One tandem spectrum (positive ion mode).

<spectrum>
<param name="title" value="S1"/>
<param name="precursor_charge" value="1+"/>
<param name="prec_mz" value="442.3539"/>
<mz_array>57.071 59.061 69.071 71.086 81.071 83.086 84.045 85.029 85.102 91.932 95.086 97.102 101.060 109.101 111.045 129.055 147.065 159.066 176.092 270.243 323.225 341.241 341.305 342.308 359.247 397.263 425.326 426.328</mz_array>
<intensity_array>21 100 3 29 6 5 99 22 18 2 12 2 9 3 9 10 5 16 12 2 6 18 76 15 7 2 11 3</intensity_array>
<ion>"C4H9+" "" "" "C5H11+" "C6H9+" "C6H11+" "C4H6NO+" "C4H5O2+" "C6H13+" "" "C7H11+" "" "C5H9O2+" "" "C6H7O2+" "C6H9O3+" "C6H11O4+" "C7H11O4+" "C7H14NO4+" "" "" "" "C21H41O3+" "" "" "" "C25H45O5+" ""</ion>
</spectrum>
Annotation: Tentative composition C25H48NO5+. RT 6.6 min.

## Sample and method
Sample origin: Homo sapiens
Instrument: Q-Exactive
Study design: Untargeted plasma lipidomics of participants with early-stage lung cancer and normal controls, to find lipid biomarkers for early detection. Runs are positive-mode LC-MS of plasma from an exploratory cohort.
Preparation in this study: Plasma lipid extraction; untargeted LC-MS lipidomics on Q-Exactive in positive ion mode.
Material: plasma
Method: positive mode LC-MS, Q-Exactive
Clinical group: early-stage lung cancer
Dataset: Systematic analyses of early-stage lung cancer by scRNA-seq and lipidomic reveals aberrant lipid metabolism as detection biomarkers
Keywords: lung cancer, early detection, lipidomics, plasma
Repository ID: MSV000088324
